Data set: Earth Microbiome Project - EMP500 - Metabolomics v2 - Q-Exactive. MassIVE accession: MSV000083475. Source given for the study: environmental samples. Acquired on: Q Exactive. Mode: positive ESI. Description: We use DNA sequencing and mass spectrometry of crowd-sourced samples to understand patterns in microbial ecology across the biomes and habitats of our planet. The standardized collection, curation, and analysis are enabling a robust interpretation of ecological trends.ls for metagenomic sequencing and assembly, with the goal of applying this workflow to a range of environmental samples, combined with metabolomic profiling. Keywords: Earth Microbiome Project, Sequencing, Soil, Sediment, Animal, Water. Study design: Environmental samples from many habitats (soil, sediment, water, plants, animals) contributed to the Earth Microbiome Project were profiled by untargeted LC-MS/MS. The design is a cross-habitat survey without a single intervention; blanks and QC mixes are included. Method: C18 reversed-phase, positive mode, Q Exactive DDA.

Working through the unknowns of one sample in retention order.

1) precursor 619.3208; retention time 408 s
**strong** 195.003 [C3H9NaO6P+]
**medium** 67.054 [C5H7+] 447.305
**weak** 57.022 59.952 86.873 110.853 125.051 425.323 [C23H46NaO5+]
Annotation: Ion formula probably C28H53NaO11P+. This ion alone may not settle the call.

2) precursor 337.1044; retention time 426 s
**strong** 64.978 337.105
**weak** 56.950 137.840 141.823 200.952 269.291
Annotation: Ion formula probably C18H18NaO5+. A better scan would help confirm this. Much of the strong signal is not assigned to this ion.

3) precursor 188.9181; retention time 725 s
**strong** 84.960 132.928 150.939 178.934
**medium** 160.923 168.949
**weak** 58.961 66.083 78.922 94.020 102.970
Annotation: Reads as inorganic or metal-containing ion.
